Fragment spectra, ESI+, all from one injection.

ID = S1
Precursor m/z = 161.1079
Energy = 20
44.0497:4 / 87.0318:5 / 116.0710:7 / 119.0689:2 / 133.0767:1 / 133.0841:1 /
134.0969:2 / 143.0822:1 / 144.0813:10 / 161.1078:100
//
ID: Likely formula C10H12N2 ([M+H]+, ion C10H13N2+).

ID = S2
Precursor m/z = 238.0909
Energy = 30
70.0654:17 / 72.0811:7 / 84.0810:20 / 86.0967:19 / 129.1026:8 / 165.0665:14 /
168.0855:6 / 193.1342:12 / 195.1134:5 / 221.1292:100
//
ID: Fragments with one fitting formula: 86.0967 C5H12N+, 84.0810 C5H10N+, 72.0811 C4H10N+, 70.0654 C4H8N+. Possible markers: 86.0967 (leucine or isoleucine immonium), 84.0810 (lysine or pipecolate immonium), 70.0654 (proline immonium). No formula scored well. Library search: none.

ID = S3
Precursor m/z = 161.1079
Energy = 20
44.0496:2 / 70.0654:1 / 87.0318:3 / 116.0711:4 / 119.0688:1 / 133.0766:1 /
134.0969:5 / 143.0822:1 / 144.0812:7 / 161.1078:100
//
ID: Likely formula C10H12N2 ([M+H]+, ion C10H13N2+). (p = 0.83).
Annotated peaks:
44.0496 C2H6N+ loss of C8H7N
70.0654 C4H8N+ loss of C6H5N
133.0766 C8H9N2+ loss of C2H4
134.0969 C9H12N+ loss of HCN
144.0812 C10H10N+ loss of NH3
161.1078 precursor
Candidates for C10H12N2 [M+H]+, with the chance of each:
0.18 Anatabine, C1=CCC(c2cccnc2)NC1
0.08 Tryptamine, NCCc1c[nH]c2ccccc12
0.06 3,12-diazatricyclo[7.2.1.02,7]dodeca-2(7),3,5-triene, c1cnc2c(c1)CC1CCC2N1
0.04 4-methyl-4,5-dihydro-1H-1,3-benzodiazepine, CC1Cc2ccccc2NC=N1
0.64 something else

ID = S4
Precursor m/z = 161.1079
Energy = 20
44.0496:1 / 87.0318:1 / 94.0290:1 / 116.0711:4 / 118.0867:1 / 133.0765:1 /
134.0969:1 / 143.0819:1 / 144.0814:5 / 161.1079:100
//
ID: Likely formula C10H12N2 ([M+H]+, ion C10H13N2+).

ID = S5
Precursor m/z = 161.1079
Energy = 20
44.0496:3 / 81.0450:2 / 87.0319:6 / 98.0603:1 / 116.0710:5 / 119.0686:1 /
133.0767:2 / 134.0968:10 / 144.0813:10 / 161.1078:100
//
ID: Likely formula C10H12N2 ([M+H]+, ion C10H13N2+). (p = 0.83).
Annotated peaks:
44.0496 C2H6N+ loss of C8H7N
81.0450 C4H5N2+ loss of C6H8
133.0767 C8H9N2+ loss of C2H4
134.0968 C9H12N+ loss of HCN
144.0813 C10H10N+ loss of NH3
161.1078 precursor
Candidates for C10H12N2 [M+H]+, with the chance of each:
0.18 Anatabine, C1=CCC(c2cccnc2)NC1
0.08 Tryptamine, NCCc1c[nH]c2ccccc12
0.06 3,12-diazatricyclo[7.2.1.02,7]dodeca-2(7),3,5-triene, c1cnc2c(c1)CC1CCC2N1
0.04 4-methyl-4,5-dihydro-1H-1,3-benzodiazepine, CC1Cc2ccccc2NC=N1
0.64 something else

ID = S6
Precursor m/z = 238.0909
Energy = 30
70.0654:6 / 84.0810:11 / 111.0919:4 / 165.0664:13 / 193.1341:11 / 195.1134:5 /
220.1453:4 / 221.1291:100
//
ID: Best ion formula, uncertain: C11H13N2O4+. The selected precursor is its M+1 isotope peak.

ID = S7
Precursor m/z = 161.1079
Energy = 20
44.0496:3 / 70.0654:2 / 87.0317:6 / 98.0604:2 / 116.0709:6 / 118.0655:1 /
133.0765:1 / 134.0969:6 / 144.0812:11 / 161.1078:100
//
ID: Likely formula C10H12N2 ([M+H]+, ion C10H13N2+). (p = 0.84).
Annotated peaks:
44.0496 C2H6N+ loss of C8H7N
70.0654 C4H8N+ loss of C6H5N
118.0655 C8H8N+ loss of C2H5N
133.0765 C8H9N2+ loss of C2H4
134.0969 C9H12N+ loss of HCN
144.0812 C10H10N+ loss of NH3
161.1078 precursor
Candidates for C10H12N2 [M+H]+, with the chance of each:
0.18 Anatabine, C1=CCC(c2cccnc2)NC1
0.08 Tryptamine, NCCc1c[nH]c2ccccc12
0.06 3,12-diazatricyclo[7.2.1.02,7]dodeca-2(7),3,5-triene, c1cnc2c(c1)CC1CCC2N1
0.04 4-methyl-4,5-dihydro-1H-1,3-benzodiazepine, CC1Cc2ccccc2NC=N1
0.64 something else

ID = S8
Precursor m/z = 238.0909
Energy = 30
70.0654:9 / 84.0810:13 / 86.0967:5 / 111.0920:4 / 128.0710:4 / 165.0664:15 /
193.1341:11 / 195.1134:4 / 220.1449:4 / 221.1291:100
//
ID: Fragments with one fitting formula: 86.0967 C5H12N+, 84.0810 C5H10N+, 70.0654 C4H8N+. No formula scored well. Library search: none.

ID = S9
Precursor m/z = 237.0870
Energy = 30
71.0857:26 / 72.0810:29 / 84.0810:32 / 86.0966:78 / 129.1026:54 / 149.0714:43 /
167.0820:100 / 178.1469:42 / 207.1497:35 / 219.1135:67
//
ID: Best ion formula, uncertain: C11H13N2O4+. A better scan would help confirm this.

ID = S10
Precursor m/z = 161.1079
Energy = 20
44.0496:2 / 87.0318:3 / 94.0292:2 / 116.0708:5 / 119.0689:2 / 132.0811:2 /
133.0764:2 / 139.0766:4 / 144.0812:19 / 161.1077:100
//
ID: Likely formula C10H12N2 ([M+H]+, ion C10H13N2+). (p = 0.81).
Annotated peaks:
44.0496 C2H6N+ loss of C8H7N
132.0811 C9H10N+ loss of CH3N
133.0764 C8H9N2+ loss of C2H4
144.0812 C10H10N+ loss of NH3
161.1077 precursor
Candidates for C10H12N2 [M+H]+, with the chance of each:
0.18 Anatabine, C1=CCC(c2cccnc2)NC1
0.08 Tryptamine, NCCc1c[nH]c2ccccc12
0.06 3,12-diazatricyclo[7.2.1.02,7]dodeca-2(7),3,5-triene, c1cnc2c(c1)CC1CCC2N1
0.04 4-methyl-4,5-dihydro-1H-1,3-benzodiazepine, CC1Cc2ccccc2NC=N1
0.64 something else

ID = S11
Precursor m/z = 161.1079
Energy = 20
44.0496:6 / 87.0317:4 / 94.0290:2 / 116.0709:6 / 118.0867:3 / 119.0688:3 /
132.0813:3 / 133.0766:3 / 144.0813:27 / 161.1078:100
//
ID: Likely formula C10H12N2 ([M+H]+, ion C10H13N2+). (p = 0.82).
Annotated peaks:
44.0496 C2H6N+ loss of C8H7N
132.0813 C9H10N+ loss of CH3N
133.0766 C8H9N2+ loss of C2H4
144.0813 C10H10N+ loss of NH3
161.1078 precursor
Candidates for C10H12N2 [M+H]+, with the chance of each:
0.18 Anatabine, C1=CCC(c2cccnc2)NC1
0.08 Tryptamine, NCCc1c[nH]c2ccccc12
0.06 3,12-diazatricyclo[7.2.1.02,7]dodeca-2(7),3,5-triene, c1cnc2c(c1)CC1CCC2N1
0.04 4-methyl-4,5-dihydro-1H-1,3-benzodiazepine, CC1Cc2ccccc2NC=N1
0.64 something else

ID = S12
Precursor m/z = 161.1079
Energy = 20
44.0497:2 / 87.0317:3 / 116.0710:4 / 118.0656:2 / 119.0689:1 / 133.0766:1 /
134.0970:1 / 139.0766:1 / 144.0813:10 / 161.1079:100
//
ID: Likely formula C10H12N2 ([M+H]+, ion C10H13N2+). (p = 0.83).
Annotated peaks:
44.0497 C2H6N+ loss of C8H7N
118.0656 C8H8N+ loss of C2H5N
133.0766 C8H9N2+ loss of C2H4
134.0970 C9H12N+ loss of HCN
144.0813 C10H10N+ loss of NH3
161.1079 precursor
Candidates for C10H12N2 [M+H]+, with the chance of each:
0.18 Anatabine, C1=CCC(c2cccnc2)NC1
0.08 Tryptamine, NCCc1c[nH]c2ccccc12
0.06 3,12-diazatricyclo[7.2.1.02,7]dodeca-2(7),3,5-triene, c1cnc2c(c1)CC1CCC2N1
0.04 4-methyl-4,5-dihydro-1H-1,3-benzodiazepine, CC1Cc2ccccc2NC=N1
0.64 something else

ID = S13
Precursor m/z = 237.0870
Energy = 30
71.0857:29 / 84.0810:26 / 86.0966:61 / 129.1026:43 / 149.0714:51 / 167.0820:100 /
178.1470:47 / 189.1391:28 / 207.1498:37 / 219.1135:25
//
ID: Best ion formula, uncertain: C11H13N2O4+. A better scan would help confirm this.

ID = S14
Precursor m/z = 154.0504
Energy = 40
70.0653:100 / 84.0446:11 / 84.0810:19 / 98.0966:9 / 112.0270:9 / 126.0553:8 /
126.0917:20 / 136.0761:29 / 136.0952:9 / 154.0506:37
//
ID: Likely formula C7H7NO3 ([M+H]+, ion C7H8NO3+). (p = 0.71).
Annotated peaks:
70.0653 C4H8N+ loss of C3O3
84.0446 C4H6NO+ loss of C3H2O2
126.0553 C6H8NO2+ loss of CO
154.0506 precursor

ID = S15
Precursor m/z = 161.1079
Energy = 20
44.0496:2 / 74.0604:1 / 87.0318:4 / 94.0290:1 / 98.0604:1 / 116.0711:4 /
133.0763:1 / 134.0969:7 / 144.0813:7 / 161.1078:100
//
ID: Likely formula C10H12N2 ([M+H]+, ion C10H13N2+). (p = 0.83).
Annotated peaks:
44.0496 C2H6N+ loss of C8H7N
133.0763 C8H9N2+ loss of C2H4
134.0969 C9H12N+ loss of HCN
144.0813 C10H10N+ loss of NH3
161.1078 precursor
Candidates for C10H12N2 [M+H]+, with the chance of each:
0.18 Anatabine, C1=CCC(c2cccnc2)NC1
0.08 Tryptamine, NCCc1c[nH]c2ccccc12
0.06 3,12-diazatricyclo[7.2.1.02,7]dodeca-2(7),3,5-triene, c1cnc2c(c1)CC1CCC2N1
0.04 4-methyl-4,5-dihydro-1H-1,3-benzodiazepine, CC1Cc2ccccc2NC=N1
0.64 something else

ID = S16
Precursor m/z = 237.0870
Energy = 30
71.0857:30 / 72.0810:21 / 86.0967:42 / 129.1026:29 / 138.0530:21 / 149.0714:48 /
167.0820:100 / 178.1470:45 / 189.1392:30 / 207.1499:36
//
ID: The ion is C11H13N2O4+. A better scan would help confirm this.

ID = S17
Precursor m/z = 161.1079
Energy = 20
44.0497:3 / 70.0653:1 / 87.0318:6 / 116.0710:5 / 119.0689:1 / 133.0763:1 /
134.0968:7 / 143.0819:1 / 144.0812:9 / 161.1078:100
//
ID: Likely formula C10H12N2 ([M+H]+, ion C10H13N2+). (p = 0.82).
Annotated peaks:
44.0497 C2H6N+ loss of C8H7N
70.0653 C4H8N+ loss of C6H5N
133.0763 C8H9N2+ loss of C2H4
134.0968 C9H12N+ loss of HCN
144.0812 C10H10N+ loss of NH3
161.1078 precursor
Candidates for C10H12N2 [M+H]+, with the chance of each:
0.18 Anatabine, C1=CCC(c2cccnc2)NC1
0.08 Tryptamine, NCCc1c[nH]c2ccccc12
0.06 3,12-diazatricyclo[7.2.1.02,7]dodeca-2(7),3,5-triene, c1cnc2c(c1)CC1CCC2N1
0.04 4-methyl-4,5-dihydro-1H-1,3-benzodiazepine, CC1Cc2ccccc2NC=N1
0.64 something else

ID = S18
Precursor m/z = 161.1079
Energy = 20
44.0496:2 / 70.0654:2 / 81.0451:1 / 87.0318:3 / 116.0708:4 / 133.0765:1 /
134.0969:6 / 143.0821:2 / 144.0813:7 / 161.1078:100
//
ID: Likely formula C10H12N2 ([M+H]+, ion C10H13N2+). (p = 0.84).
Annotated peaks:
44.0496 C2H6N+ loss of C8H7N
70.0654 C4H8N+ loss of C6H5N
81.0451 C4H5N2+ loss of C6H8
133.0765 C8H9N2+ loss of C2H4
134.0969 C9H12N+ loss of HCN
144.0813 C10H10N+ loss of NH3
161.1078 precursor
Candidates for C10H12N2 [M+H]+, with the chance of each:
0.18 Anatabine, C1=CCC(c2cccnc2)NC1
0.08 Tryptamine, NCCc1c[nH]c2ccccc12
0.06 3,12-diazatricyclo[7.2.1.02,7]dodeca-2(7),3,5-triene, c1cnc2c(c1)CC1CCC2N1
0.04 4-methyl-4,5-dihydro-1H-1,3-benzodiazepine, CC1Cc2ccccc2NC=N1
0.64 something else

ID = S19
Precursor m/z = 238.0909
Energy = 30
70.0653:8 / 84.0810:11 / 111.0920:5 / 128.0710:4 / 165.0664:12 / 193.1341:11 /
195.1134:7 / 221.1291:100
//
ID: Best ion formula, uncertain: C11H13N2O4+. The selected precursor is its M+1 isotope peak.

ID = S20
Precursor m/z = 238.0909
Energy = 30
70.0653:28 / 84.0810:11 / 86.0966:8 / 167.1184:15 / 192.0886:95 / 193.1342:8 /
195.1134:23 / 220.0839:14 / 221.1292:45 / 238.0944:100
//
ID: Fragments with one fitting formula: 86.0966 C5H12N+, 84.0810 C5H10N+, 70.0653 C4H8N+. Possible markers: 70.0653 (proline immonium). No formula scored well. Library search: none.

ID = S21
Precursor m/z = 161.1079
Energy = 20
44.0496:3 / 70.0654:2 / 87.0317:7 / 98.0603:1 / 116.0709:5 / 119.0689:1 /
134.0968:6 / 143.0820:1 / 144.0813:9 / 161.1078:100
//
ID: Likely formula C10H12N2 ([M+H]+, ion C10H13N2+). (p = 0.84).
Annotated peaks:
44.0496 C2H6N+ loss of C8H7N
70.0654 C4H8N+ loss of C6H5N
134.0968 C9H12N+ loss of HCN
144.0813 C10H10N+ loss of NH3
161.1078 precursor
Candidates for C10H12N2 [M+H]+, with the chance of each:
0.18 Anatabine, C1=CCC(c2cccnc2)NC1
0.08 Tryptamine, NCCc1c[nH]c2ccccc12
0.06 3,12-diazatricyclo[7.2.1.02,7]dodeca-2(7),3,5-triene, c1cnc2c(c1)CC1CCC2N1
0.04 4-methyl-4,5-dihydro-1H-1,3-benzodiazepine, CC1Cc2ccccc2NC=N1
0.64 something else

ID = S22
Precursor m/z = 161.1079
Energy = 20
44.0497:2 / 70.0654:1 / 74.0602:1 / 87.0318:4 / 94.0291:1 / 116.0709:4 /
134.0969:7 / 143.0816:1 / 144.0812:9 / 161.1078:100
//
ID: Likely formula C10H12N2 ([M+H]+, ion C10H13N2+). (p = 0.84).
Annotated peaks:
44.0497 C2H6N+ loss of C8H7N
70.0654 C4H8N+ loss of C6H5N
134.0969 C9H12N+ loss of HCN
144.0812 C10H10N+ loss of NH3
161.1078 precursor
Candidates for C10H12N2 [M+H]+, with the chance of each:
0.18 Anatabine, C1=CCC(c2cccnc2)NC1
0.08 Tryptamine, NCCc1c[nH]c2ccccc12
0.06 3,12-diazatricyclo[7.2.1.02,7]dodeca-2(7),3,5-triene, c1cnc2c(c1)CC1CCC2N1
0.04 4-methyl-4,5-dihydro-1H-1,3-benzodiazepine, CC1Cc2ccccc2NC=N1
0.64 something else

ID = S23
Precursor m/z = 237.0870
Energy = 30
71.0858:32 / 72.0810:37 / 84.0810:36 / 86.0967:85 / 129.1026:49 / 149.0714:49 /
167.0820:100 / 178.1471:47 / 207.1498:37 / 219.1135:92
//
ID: Best ion formula, uncertain: C11H13N2O4+. A better scan would help confirm this.

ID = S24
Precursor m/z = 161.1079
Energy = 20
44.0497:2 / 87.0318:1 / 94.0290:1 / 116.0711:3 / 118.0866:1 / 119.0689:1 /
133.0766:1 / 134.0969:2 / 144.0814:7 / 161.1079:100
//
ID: Likely formula C10H12N2 ([M+H]+, ion C10H13N2+). (p = 0.84).
Annotated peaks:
44.0497 C2H6N+ loss of C8H7N
133.0766 C8H9N2+ loss of C2H4
134.0969 C9H12N+ loss of HCN
144.0814 C10H10N+ loss of NH3
161.1079 precursor
Candidates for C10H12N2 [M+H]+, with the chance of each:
0.21 Anatabine, C1=CCC(c2cccnc2)NC1
0.08 Tryptamine, NCCc1c[nH]c2ccccc12
0.05 4,12-diazatricyclo[7.2.1.02,7]dodeca-2(7),3,5-triene, c1cc2c(cn1)C1CCC(C2)N1
0.03 (2-methyl-3H-indol-5-yl)methanamine, CC1=Nc2ccc(CN)cc2C1
0.63 something else

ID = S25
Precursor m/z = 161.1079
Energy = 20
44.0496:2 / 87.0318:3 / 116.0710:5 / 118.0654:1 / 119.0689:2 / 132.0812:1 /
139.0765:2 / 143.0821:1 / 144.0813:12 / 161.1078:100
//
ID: Likely formula C10H12N2 ([M+H]+, ion C10H13N2+). (p = 0.81).
Annotated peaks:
44.0496 C2H6N+ loss of C8H7N
118.0654 C8H8N+ loss of C2H5N
132.0812 C9H10N+ loss of CH3N
144.0813 C10H10N+ loss of NH3
161.1078 precursor
Candidates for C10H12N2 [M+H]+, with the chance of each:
0.18 Anatabine, C1=CCC(c2cccnc2)NC1
0.08 Tryptamine, NCCc1c[nH]c2ccccc12
0.06 3,12-diazatricyclo[7.2.1.02,7]dodeca-2(7),3,5-triene, c1cnc2c(c1)CC1CCC2N1
0.04 4-methyl-4,5-dihydro-1H-1,3-benzodiazepine, CC1Cc2ccccc2NC=N1
0.64 something else

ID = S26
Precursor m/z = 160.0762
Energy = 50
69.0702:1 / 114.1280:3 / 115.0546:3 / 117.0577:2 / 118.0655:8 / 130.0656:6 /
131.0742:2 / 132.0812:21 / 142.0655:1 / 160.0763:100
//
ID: Tentatively Indole-3-acetaldehyde, O=CCc1c[nH]c2ccccc12 (C10H9NO, [M+H]+). (p = 0.55).
Annotated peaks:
115.0546 C9H7+ loss of CH3NO
117.0577 C8H7N+•
118.0655 C8H8N+ loss of C2H2O
130.0656 C9H8N+ loss of CH2O
132.0812 C9H10N+ loss of CO
142.0655 C10H8N+ loss of H2O
160.0763 precursor
Candidates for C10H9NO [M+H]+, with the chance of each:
0.55 Indole-3-acetaldehyde, O=CCc1c[nH]c2ccccc12
0.45 something else

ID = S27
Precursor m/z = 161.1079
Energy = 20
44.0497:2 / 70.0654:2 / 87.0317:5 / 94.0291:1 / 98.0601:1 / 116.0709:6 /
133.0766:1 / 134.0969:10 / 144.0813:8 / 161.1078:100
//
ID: Likely formula C10H12N2 ([M+H]+, ion C10H13N2+). (p = 0.82).
Annotated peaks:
44.0497 C2H6N+ loss of C8H7N
70.0654 C4H8N+ loss of C6H5N
133.0766 C8H9N2+ loss of C2H4
134.0969 C9H12N+ loss of HCN
144.0813 C10H10N+ loss of NH3
161.1078 precursor
Candidates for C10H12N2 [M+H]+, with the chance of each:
0.18 Anatabine, C1=CCC(c2cccnc2)NC1
0.08 Tryptamine, NCCc1c[nH]c2ccccc12
0.06 3,12-diazatricyclo[7.2.1.02,7]dodeca-2(7),3,5-triene, c1cnc2c(c1)CC1CCC2N1
0.04 4-methyl-4,5-dihydro-1H-1,3-benzodiazepine, CC1Cc2ccccc2NC=N1
0.64 something else

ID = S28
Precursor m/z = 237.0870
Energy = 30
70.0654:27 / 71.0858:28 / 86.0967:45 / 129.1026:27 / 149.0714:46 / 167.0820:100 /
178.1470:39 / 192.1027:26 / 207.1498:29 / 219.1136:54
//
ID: Best ion formula, uncertain: C11H13N2O4+. A better scan would help confirm this.

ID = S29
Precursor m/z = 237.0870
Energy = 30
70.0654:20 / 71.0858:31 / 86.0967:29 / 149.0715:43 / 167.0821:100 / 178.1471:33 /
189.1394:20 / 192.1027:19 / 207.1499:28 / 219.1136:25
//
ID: Best ion formula, uncertain: C11H13N2O4+. A better scan would help confirm this.

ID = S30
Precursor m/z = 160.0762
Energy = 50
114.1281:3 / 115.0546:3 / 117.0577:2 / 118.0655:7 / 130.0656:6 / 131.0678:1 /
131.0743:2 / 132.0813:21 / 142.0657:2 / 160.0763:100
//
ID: Tentatively Indole-3-acetaldehyde, O=CCc1c[nH]c2ccccc12 (C10H9NO, [M+H]+). (p = 0.56).
Annotated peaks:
115.0546 C9H7+ loss of CH3NO
118.0655 C8H8N+ loss of C2H2O
130.0656 C9H8N+ loss of CH2O
132.0813 C9H10N+ loss of CO
142.0657 C10H8N+ loss of H2O
160.0763 precursor
Candidates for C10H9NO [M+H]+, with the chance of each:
0.56 Indole-3-acetaldehyde, O=CCc1c[nH]c2ccccc12
0.44 something else

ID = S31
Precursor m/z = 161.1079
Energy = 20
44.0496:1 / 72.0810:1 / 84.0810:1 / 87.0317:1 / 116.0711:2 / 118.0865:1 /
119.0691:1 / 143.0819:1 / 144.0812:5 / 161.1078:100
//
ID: Likely formula C10H12N2 ([M+H]+, ion C10H13N2+). (p = 0.87).
Annotated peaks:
44.0496 C2H6N+ loss of C8H7N
72.0810 C4H10N+ loss of C6H3N
84.0810 C5H10N+ loss of C5H3N
144.0812 C10H10N+ loss of NH3
161.1078 precursor
Candidates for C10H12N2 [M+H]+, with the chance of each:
0.18 Tryptamine, NCCc1c[nH]c2ccccc12
0.06 Anatabine, C1=CCC(c2cccnc2)NC1
0.03 1-(5H-cyclopenta[c]pyridin-6-yl)ethanamine, CC(N)C1=Cc2cnccc2C1
0.73 something else

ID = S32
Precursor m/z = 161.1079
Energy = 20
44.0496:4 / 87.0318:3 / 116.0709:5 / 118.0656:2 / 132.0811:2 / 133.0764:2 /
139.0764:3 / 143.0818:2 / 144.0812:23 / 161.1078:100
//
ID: Likely formula C10H12N2 ([M+H]+, ion C10H13N2+). (p = 0.81).
Annotated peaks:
44.0496 C2H6N+ loss of C8H7N
118.0656 C8H8N+ loss of C2H5N
132.0811 C9H10N+ loss of CH3N
133.0764 C8H9N2+ loss of C2H4
144.0812 C10H10N+ loss of NH3
161.1078 precursor
Candidates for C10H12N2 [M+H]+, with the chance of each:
0.18 Anatabine, C1=CCC(c2cccnc2)NC1
0.08 Tryptamine, NCCc1c[nH]c2ccccc12
0.06 3,12-diazatricyclo[7.2.1.02,7]dodeca-2(7),3,5-triene, c1cnc2c(c1)CC1CCC2N1
0.04 4-methyl-4,5-dihydro-1H-1,3-benzodiazepine, CC1Cc2ccccc2NC=N1
0.64 something else

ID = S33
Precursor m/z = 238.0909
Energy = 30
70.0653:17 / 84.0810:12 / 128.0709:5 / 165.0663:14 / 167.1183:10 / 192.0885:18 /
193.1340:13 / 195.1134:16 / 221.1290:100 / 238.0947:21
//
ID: Best ion formula, uncertain: C11H13N2O4+. The selected precursor is its M+1 isotope peak.

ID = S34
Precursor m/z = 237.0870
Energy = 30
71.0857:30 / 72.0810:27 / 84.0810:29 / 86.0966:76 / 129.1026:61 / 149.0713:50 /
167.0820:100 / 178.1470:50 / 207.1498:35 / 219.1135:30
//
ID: Tentatively Formylkynurenine, NC(CC(=O)c1ccccc1NC=O)C(=O)O (C11H12N2O4, [M+H]+).

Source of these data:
Sample origin: Bacteroides uniformis
Instrument: Thermo Orbitrap Exploris 480
Sample: medium: tryptic soy broth; material: culture supernatant; strain: strain C4; chromatography: Reversed phase; CORTECS UPLC T3 (50 x 2.1mm, 1.6um); condition: Control
Data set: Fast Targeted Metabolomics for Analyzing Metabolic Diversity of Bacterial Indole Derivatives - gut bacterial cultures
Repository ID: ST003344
